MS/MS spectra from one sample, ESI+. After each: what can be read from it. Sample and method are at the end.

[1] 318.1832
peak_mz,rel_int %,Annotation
84.082,8.5,C5H10N+
126.092,10.8,C7H12NO+ loss of C10H12N2O2
129.103,3.1,
175.087,3.2,
231.149,4.2,C14H19N2O+ loss of C3H5NO2
258.161,6.6,C15H20N3O+ loss of C2H4O2
259.144,100.0,C15H19N2O2+ loss of C2H5NO
276.171,76.6,C15H22N3O2+ loss of C2H2O
303.076,33.2,
318.181,40.7,C17H24N3O3+ (precursor)
Result: C17H24N3O3+; most likely C17H23N3O3 as [M+H]+. No structure assigned. (p = 0.78). tR 1038 s.
Possible structures for C17H23N3O3 [M+H]+ (probability): CC(=O)NCCCCC1NC(=O)C(Cc2ccccc2)NC1=O (in silico) 0.19 | not listed 0.81

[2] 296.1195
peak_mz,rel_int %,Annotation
96.081,13.5,C6H10N+
165.024,9.3,C6H5N4S+ loss of C6H13NO2
179.039,7.3,C7H7N4S+ loss of C5H11NO2
190.072,5.4,C8H8N5O+ loss of C4H10OS
194.050,40.6,C7H8N5S+ loss of C5H10O2
212.060,57.6,C7H10N5OS+ loss of C5H8O
214.085,8.3,
214.110,5.7,C11H12N5+ loss of CH6O2S
215.117,6.6,
216.089,7.9,C10H10N5O+ loss of C2H8OS
231.071,11.2,C11H11N4S+ loss of CH7NO2
231.112,18.6,C11H13N5O+•
232.119,14.5,C11H14N5O+ loss of CH4OS
246.081,28.7,C11H12N5S+ loss of CH6O2
248.096,11.4,C11H14N5S+ loss of CH4O2
260.096,37.7,C12H14N5S+ loss of 2 H2O
263.084,55.5,C11H13N5OS+•
278.107,100.0,C12H16N5OS+ loss of H2O
296.118,9.7,C12H18N5O2S+ (precursor)
Result: Tentative composition C12H18N5O2S+. (p = 0.81). tR 1039 s.

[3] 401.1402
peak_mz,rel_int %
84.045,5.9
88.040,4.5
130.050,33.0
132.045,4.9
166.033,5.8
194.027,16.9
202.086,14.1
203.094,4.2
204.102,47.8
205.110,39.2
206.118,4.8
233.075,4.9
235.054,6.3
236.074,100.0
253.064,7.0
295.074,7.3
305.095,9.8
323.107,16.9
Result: By mass alone: 130.050 C5H8NO3+, 84.045 C4H6NO+. Tentative formulas, best first: C17H25N2O7S+ (score 0.23, explains 100%). tR 1039 s.

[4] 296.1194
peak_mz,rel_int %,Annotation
96.081,15.3,C6H10N+
135.067,3.9,
165.023,11.9,C6H5N4S+ loss of C6H13NO2
174.078,4.2,C8H8N5+ loss of C4H10O2S
179.038,10.3,C7H7N4S+ loss of C5H11NO2
190.073,5.7,C8H8N5O+ loss of C4H10OS
194.050,45.3,C7H8N5S+ loss of C5H10O2
212.060,71.8,C7H10N5OS+ loss of C5H8O
214.085,8.7,
214.109,4.0,C11H12N5+ loss of CH6O2S
215.117,6.7,
216.088,6.7,C10H10N5O+ loss of C2H8OS
231.071,13.1,C11H11N4S+ loss of CH7NO2
231.112,25.6,C11H13N5O+•
232.119,15.6,C11H14N5O+ loss of CH4OS
245.074,7.3,
246.081,29.3,C11H12N5S+ loss of CH6O2
248.097,12.9,C11H14N5S+ loss of CH4O2
260.096,42.0,C12H14N5S+ loss of 2 H2O
263.084,61.8,C11H13N5OS+•
278.107,100.0,C12H16N5OS+ loss of H2O
296.117,10.0,C12H18N5O2S+ (precursor)
Result: Tentative composition C12H18N5O2S+. (p = 0.81). tR 1040 s.

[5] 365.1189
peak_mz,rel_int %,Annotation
56.050,3.6,
84.045,20.3,C4H6NO+
85.926,4.1,
130.050,52.5,C5H8NO3+
133.007,6.1,C3H5N2O2S+
134.061,5.3,C8H8NO+
166.033,17.5,C8H8NOS+ loss of C9H13NO4
176.107,17.7,C11H14NO+ loss of C6H7NO4S
180.049,5.5,C9H10NOS+ loss of C8H11NO4
194.027,57.1,C9H8NO2S+ loss of C8H13NO3
194.064,8.0,C10H12NOS+ loss of C7H9NO4
202.086,19.0,C12H12NO2+ loss of C5H9NO3S
203.095,7.0,
204.103,53.6,C12H14NO2+ loss of C5H7NO3S
205.110,56.2,C12H15NO2+•
206.118,5.1,C12H16NO2+ loss of C5H5NO3S
218.064,10.4,C12H12NOS+ loss of C5H9NO4
221.893,4.6,
228.051,4.3,
233.075,6.7,C12H13N2OS+ loss of C5H8O4
235.054,4.9,C11H11N2O2S+ loss of C6H10O3
236.074,100.0,C12H14NO2S+ loss of C5H7NO3
253.064,19.4,C11H13N2O3S+ loss of C6H8O2
256.115,5.1,
275.323,4.8,
323.107,8.6,C15H19N2O4S+ loss of C2H2O
331.983,5.1,
Result: Tentative composition C17H21N2O5S+. (p = 0.53). tR 1040 s.

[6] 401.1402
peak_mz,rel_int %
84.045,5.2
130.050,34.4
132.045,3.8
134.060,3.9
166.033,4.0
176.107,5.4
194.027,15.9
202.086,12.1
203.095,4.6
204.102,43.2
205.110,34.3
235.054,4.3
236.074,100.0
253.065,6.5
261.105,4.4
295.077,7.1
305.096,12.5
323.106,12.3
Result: By mass alone: 130.050 C5H8NO3+, 84.045 C4H6NO+. Tentative formulas, best first: C17H25N2O7S+ (score 0.22, explains 100%). tR 1040 s.

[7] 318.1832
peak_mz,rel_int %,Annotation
84.082,3.1,
126.091,3.2,
175.086,3.6,
259.144,57.7,C15H19N2O2+ loss of C2H5NO
276.171,45.1,C15H22N3O2+ loss of C2H2O
303.076,100.0,
318.180,24.5,C17H24N3O3+ (precursor)
Result: C17H24N3O3+; most likely C17H23N3O3 as [M+H]+. No structure assigned. (p = 0.76). tR 1040 s.
Possible structures for C17H23N3O3 [M+H]+ (probability): CC(=O)NCCCCC1NC(=O)C(Cc2ccccc2)NC1=O (in silico) 0.19 | not listed 0.81

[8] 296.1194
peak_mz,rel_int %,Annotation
96.081,15.1,C6H10N+
126.038,3.8,
135.067,3.6,
165.023,11.9,C6H5N4S+ loss of C6H13NO2
174.078,3.5,
179.039,9.5,C7H7N4S+ loss of C5H11NO2
190.073,3.7,
194.050,49.0,C7H8N5S+ loss of C5H10O2
196.065,4.5,C7H10N5S+ loss of C5H8O2
197.037,4.0,
199.098,3.8,
208.066,4.0,C8H10N5S+ loss of C4H8O2
212.060,62.5,C7H10N5OS+ loss of C5H8O
214.086,6.2,
214.109,5.4,C11H12N5+ loss of CH6O2S
215.116,7.9,
216.089,7.8,C10H10N5O+ loss of C2H8OS
231.071,13.6,C11H11N4S+ loss of CH7NO2
231.111,22.0,C11H13N5O+•
232.119,13.8,C11H14N5O+ loss of CH4OS
245.074,4.3,
246.080,28.7,C11H12N5S+ loss of CH6O2
248.096,11.9,C11H14N5S+ loss of CH4O2
260.096,38.0,C12H14N5S+ loss of 2 H2O
263.083,53.9,C11H13N5OS+•
278.107,100.0,C12H16N5OS+ loss of H2O
281.095,3.7,
296.117,10.1,C12H18N5O2S+ (precursor)
Result: Tentative composition C12H18N5O2S+. (p = 0.81). tR 1041 s.

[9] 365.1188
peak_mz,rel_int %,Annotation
88.040,7.2,C3H6NO2+
88.942,4.5,
130.050,52.9,C5H8NO3+
132.045,5.7,C8H6NO+
166.033,7.4,C8H8NOS+ loss of C9H13NO4
176.109,6.3,
187.100,6.7,
194.027,67.0,C9H8NO2S+ loss of C8H13NO3
202.088,19.8,C12H12NO2+ loss of C5H9NO3S
203.095,8.7,
204.102,47.6,C12H14NO2+ loss of C5H7NO3S
205.110,43.8,C12H15NO2+•
218.065,18.6,C12H12NOS+ loss of C5H9NO4
234.000,4.8,
236.074,100.0,C12H14NO2S+ loss of C5H7NO3
253.065,18.4,C11H13N2O3S+ loss of C6H8O2
323.109,7.4,C15H19N2O4S+ loss of C2H2O
Result: Tentative composition C17H21N2O5S+. (p = 0.53). tR 1042 s.

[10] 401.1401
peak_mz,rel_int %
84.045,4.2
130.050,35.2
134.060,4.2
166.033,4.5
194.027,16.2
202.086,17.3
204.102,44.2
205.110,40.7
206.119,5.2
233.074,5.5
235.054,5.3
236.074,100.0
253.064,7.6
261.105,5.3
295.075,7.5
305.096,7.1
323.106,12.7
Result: By mass alone: 130.050 C5H8NO3+. Tentative formulas, best first: C17H25N2O7S+ (score 0.23, explains 100%). tR 1042 s.

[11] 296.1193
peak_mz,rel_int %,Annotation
96.081,13.2,C6H10N+
126.038,3.1,
135.066,3.8,
165.023,10.5,C6H5N4S+ loss of C6H13NO2
174.078,4.2,C8H8N5+ loss of C4H10O2S
179.039,8.8,C7H7N4S+ loss of C5H11NO2
190.072,4.2,C8H8N5O+ loss of C4H10OS
194.050,50.4,C7H8N5S+ loss of C5H10O2
196.065,4.7,C7H10N5S+ loss of C5H8O2
197.037,5.5,
199.099,3.8,
212.060,67.9,C7H10N5OS+ loss of C5H8O
214.085,7.1,
214.109,4.7,C11H12N5+ loss of CH6O2S
215.117,8.5,
216.088,7.7,C10H10N5O+ loss of C2H8OS
230.103,3.2,
231.071,13.3,C11H11N4S+ loss of CH7NO2
231.111,25.4,C11H13N5O+•
232.119,15.1,C11H14N5O+ loss of CH4OS
245.073,4.1,
246.081,27.8,C11H12N5S+ loss of CH6O2
248.096,12.1,C11H14N5S+ loss of CH4O2
260.097,41.4,C12H14N5S+ loss of 2 H2O
263.084,55.6,C11H13N5OS+•
278.107,100.0,C12H16N5OS+ loss of H2O
296.117,10.1,C12H18N5O2S+ (precursor)
Result: Tentative composition C12H18N5O2S+. (p = 0.81). tR 1043 s.

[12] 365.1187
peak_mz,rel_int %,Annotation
68.912,4.3,
84.045,17.5,C4H6NO+
130.050,50.7,C5H8NO3+
134.060,6.9,C8H8NO+
146.815,5.3,
159.931,5.1,
166.032,20.1,C8H8NOS+ loss of C9H13NO4
176.108,10.9,C11H14NO+ loss of C6H7NO4S
187.100,7.9,
191.064,4.4,C10H11N2S+ loss of C7H10O5
194.027,55.9,C9H8NO2S+ loss of C8H13NO3
202.086,11.0,C12H12NO2+ loss of C5H9NO3S
203.095,10.5,C12H13NO2+•
204.102,42.1,C12H14NO2+ loss of C5H7NO3S
205.110,65.7,C12H15NO2+•
206.118,5.5,C12H16NO2+ loss of C5H5NO3S
211.052,4.3,
218.063,9.5,C12H12NOS+ loss of C5H9NO4
235.053,4.8,C11H11N2O2S+ loss of C6H10O3
236.074,100.0,C12H14NO2S+ loss of C5H7NO3
238.255,4.2,
253.064,6.6,C11H13N2O3S+ loss of C6H8O2
354.325,5.3,
Result: Tentative composition C17H21N2O5S+. (p = 0.53). tR 1043 s.

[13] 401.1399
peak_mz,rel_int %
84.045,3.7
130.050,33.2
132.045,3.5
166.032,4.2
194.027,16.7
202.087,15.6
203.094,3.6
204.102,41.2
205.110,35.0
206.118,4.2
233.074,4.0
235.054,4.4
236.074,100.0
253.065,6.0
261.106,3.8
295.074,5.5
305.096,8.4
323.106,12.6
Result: By mass alone: 130.050 C5H8NO3+. Tentative formulas, best first: C17H25N2O7S+ (score 0.23, explains 100%). tR 1043 s.

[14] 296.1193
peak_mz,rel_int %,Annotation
96.082,13.7,C6H10N+
126.037,3.1,
135.067,4.4,C6H7N4+ loss of C6H11NO2S
165.023,10.3,C6H5N4S+ loss of C6H13NO2
174.077,3.6,
179.039,7.8,C7H7N4S+ loss of C5H11NO2
190.072,4.3,C8H8N5O+ loss of C4H10OS
194.050,45.8,C7H8N5S+ loss of C5H10O2
197.036,4.0,
200.093,3.1,
208.065,3.1,
212.060,67.4,C7H10N5OS+ loss of C5H8O
214.085,7.3,
214.109,4.5,C11H12N5+ loss of CH6O2S
215.117,7.8,
216.088,7.4,C10H10N5O+ loss of C2H8OS
231.071,13.1,C11H11N4S+ loss of CH7NO2
231.111,24.3,C11H13N5O+•
232.120,16.1,C11H14N5O+ loss of CH4OS
245.073,3.6,
246.081,29.4,C11H12N5S+ loss of CH6O2
248.096,12.5,C11H14N5S+ loss of CH4O2
260.097,39.1,C12H14N5S+ loss of 2 H2O
263.084,59.2,C11H13N5OS+•
278.107,100.0,C12H16N5OS+ loss of H2O
296.117,10.4,C12H18N5O2S+ (precursor)
Result: Tentative composition C12H18N5O2S+. (p = 0.81). tR 1044 s.

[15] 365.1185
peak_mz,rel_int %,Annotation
84.045,8.9,C4H6NO+
130.050,48.9,C5H8NO3+
134.060,12.5,C8H8NO+
159.842,3.8,
166.033,7.7,C8H8NOS+ loss of C9H13NO4
167.922,4.8,
176.108,8.3,C11H14NO+ loss of C6H7NO4S
180.048,7.4,C9H10NOS+ loss of C8H11NO4
187.100,7.6,
194.027,40.9,C9H8NO2S+ loss of C8H13NO3
194.064,8.6,C10H12NOS+ loss of C7H9NO4
202.086,19.8,C12H12NO2+ loss of C5H9NO3S
203.094,14.6,C12H13NO2+•
204.102,46.7,C12H14NO2+ loss of C5H7NO3S
205.110,48.6,C12H15NO2+•
218.064,18.5,C12H12NOS+ loss of C5H9NO4
233.074,6.7,C12H13N2OS+ loss of C5H8O4
236.074,100.0,C12H14NO2S+ loss of C5H7NO3
253.064,9.7,C11H13N2O3S+ loss of C6H8O2
261.947,4.5,
323.106,5.9,C15H19N2O4S+ loss of C2H2O
Result: Tentative composition C17H21N2O5S+. (p = 0.53). tR 1045 s.

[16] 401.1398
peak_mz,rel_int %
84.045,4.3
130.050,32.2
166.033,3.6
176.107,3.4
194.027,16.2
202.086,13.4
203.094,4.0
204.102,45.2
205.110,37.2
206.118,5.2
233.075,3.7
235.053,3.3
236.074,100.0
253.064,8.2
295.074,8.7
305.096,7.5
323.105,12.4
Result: By mass alone: 130.050 C5H8NO3+. Tentative formulas, best first: C17H25N2O7S+ (score 0.22, explains 100%). tR 1045 s.

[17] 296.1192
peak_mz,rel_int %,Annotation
96.081,15.3,C6H10N+
126.038,3.4,
135.067,5.3,C6H7N4+ loss of C6H11NO2S
165.023,10.8,C6H5N4S+ loss of C6H13NO2
174.077,5.6,C8H8N5+ loss of C4H10O2S
179.039,8.8,C7H7N4S+ loss of C5H11NO2
190.072,4.1,C8H8N5O+ loss of C4H10OS
194.050,46.8,C7H8N5S+ loss of C5H10O2
196.065,3.4,
197.037,4.0,
199.098,3.4,
200.093,3.3,
208.065,4.1,C8H10N5S+ loss of C4H8O2
212.060,67.2,C7H10N5OS+ loss of C5H8O
214.085,7.5,
214.109,4.9,C11H12N5+ loss of CH6O2S
215.117,7.7,
216.088,8.8,C10H10N5O+ loss of C2H8OS
231.071,12.8,C11H11N4S+ loss of CH7NO2
231.111,23.5,C11H13N5O+•
232.119,14.2,C11H14N5O+ loss of CH4OS
245.074,4.7,
246.081,25.2,C11H12N5S+ loss of CH6O2
248.097,14.6,C11H14N5S+ loss of CH4O2
260.097,36.7,C12H14N5S+ loss of 2 H2O
263.084,62.2,C11H13N5OS+•
278.107,100.0,C12H16N5OS+ loss of H2O
296.118,10.3,C12H18N5O2S+ (precursor)
Result: Tentative composition C12H18N5O2S+. (p = 0.81). tR 1046 s.

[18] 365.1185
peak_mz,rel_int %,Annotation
56.051,3.1,
84.045,15.4,C4H6NO+
88.040,6.6,C3H6NO2+
116.056,3.4,
116.123,3.4,
130.050,52.7,C5H8NO3+
132.045,5.3,C8H6NO+
134.060,14.0,C8H8NO+
166.033,13.9,C8H8NOS+ loss of C9H13NO4
176.107,13.4,C11H14NO+ loss of C6H7NO4S
187.099,4.8,
194.027,56.0,C9H8NO2S+ loss of C8H13NO3
194.064,5.5,C10H12NOS+ loss of C7H9NO4
202.087,13.3,C12H12NO2+ loss of C5H9NO3S
203.094,7.2,
204.102,38.2,C12H14NO2+ loss of C5H7NO3S
205.110,48.6,C12H15NO2+•
218.063,7.2,C12H12NOS+ loss of C5H9NO4
233.074,6.2,C12H13N2OS+ loss of C5H8O4
235.054,5.1,C11H11N2O2S+ loss of C6H10O3
236.074,100.0,C12H14NO2S+ loss of C5H7NO3
253.064,7.4,C11H13N2O3S+ loss of C6H8O2
261.107,5.8,C14H17N2OS+ loss of C3H4O4
295.072,4.3,
323.105,6.1,C15H19N2O4S+ loss of C2H2O
Result: Tentative composition C17H21N2O5S+. (p = 0.53). tR 1046 s.

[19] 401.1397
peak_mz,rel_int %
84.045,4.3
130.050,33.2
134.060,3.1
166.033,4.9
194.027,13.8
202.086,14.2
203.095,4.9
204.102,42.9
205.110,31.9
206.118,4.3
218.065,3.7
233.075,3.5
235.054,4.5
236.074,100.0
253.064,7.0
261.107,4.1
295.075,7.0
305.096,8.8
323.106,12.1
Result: By mass alone: 130.050 C5H8NO3+. Tentative formulas, best first: C17H25N2O7S+ (score 0.23, explains 100%). tR 1046 s.

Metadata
Species: Streptomyces coelicolor
Acquired on: Diones UltiMate 3000
Preparation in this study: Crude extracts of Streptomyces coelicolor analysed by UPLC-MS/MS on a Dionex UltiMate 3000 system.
Study: Streptomyces data August 2019
Accession: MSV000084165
